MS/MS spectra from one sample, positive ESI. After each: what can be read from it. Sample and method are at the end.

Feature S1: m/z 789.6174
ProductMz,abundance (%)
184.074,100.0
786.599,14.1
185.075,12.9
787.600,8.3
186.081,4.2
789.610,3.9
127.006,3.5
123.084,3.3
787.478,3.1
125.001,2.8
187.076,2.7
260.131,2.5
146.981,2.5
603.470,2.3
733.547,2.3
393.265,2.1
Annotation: Likely the lipid PC 36:1 (C44H86NO8P, [M+H]+). The selected precursor is its M+1 isotope peak. Confidence 0.78. Observed at 741 s.

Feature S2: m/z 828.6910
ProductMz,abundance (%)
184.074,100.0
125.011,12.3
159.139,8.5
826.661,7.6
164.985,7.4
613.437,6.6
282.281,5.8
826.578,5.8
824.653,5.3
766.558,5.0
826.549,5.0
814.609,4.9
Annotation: Likely formula C48H94NO7P ([M+H]+, ion C48H95NO7P+). This scan alone may not settle the call. Confidence 0.84. Observed at 633 s.
Peaks: 282.281 C18H36NO+

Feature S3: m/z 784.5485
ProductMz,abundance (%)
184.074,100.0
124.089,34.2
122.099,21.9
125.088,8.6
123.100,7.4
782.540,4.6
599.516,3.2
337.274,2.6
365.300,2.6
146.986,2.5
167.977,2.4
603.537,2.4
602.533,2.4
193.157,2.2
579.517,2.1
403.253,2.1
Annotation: Tentatively the lipid PS O-37:4 (C43H78NO9P, [M+H]+). Confidence 0.64. Observed at 787 s.

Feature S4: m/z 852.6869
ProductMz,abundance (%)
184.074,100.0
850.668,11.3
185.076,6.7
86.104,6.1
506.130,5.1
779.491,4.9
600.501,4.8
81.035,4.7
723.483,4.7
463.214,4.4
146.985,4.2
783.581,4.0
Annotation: Tentatively the lipid PC O-42:4 (C50H94NO7P, [M+H]+). This scan alone may not settle the call. Confidence 0.69. Observed at 612 s.
Peaks: 146.985 C4H4O4P+ | 600.501 C38H66NO4+

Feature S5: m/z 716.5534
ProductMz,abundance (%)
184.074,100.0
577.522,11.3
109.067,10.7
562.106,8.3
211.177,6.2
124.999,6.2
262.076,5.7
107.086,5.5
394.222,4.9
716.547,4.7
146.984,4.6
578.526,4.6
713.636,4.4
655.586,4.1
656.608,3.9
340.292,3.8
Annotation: Likely formula C40H78NO7P ([M+H]+, ion C40H79NO7P+). Likely class: Glycerophospholipids. Confidence 0.82. Observed at 777 s.
Peaks: 107.086 C8H11+ | 124.999 C2H6O4P+ | 146.984 C4H4O4P+ | 577.522 C37H69O4+ (C3H10NO3P lost)

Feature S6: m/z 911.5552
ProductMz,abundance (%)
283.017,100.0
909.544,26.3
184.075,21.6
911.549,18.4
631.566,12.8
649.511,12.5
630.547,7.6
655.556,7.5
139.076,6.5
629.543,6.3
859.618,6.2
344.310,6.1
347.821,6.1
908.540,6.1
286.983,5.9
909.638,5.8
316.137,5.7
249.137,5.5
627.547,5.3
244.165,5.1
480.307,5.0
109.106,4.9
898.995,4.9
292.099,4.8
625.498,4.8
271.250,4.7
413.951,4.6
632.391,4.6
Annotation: Tentatively the lipid PI 38:3 (C47H85O13P, [M+Na]+). This scan alone may not settle the call. Confidence 0.69. Observed at 799 s.
Peaks: 139.076 C8H11O2+ | 283.017 C6H13NaO9P+

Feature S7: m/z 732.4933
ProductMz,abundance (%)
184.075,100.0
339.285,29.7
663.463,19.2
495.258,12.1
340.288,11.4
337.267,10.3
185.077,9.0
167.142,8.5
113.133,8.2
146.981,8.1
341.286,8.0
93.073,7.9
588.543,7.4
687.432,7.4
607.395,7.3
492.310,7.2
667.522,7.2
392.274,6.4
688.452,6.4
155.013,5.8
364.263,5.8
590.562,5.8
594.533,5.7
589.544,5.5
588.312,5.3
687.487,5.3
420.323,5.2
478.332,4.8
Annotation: Tentatively the lipid PC O-34:8 (C42H70NO7P, [M+H]+). Confidence 0.58. Observed at 786 s.
Peaks: 113.133 C8H17+ | 167.142 C11H19O+ | 492.310 C24H47NO7P+ | 687.432 C40H64O7P+ (C2H7N lost)

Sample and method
Organism: Homo sapiens
Mass spectrometer: maXis
Sample metadata: clinical group: cystic fibrosis; method: Bruker maXis Impact II, C18 reversed-phase LC-MS/MS; material: sputum; extract: ethyl acetate and methanol
Study: Longitudinal CF Sputum Samples
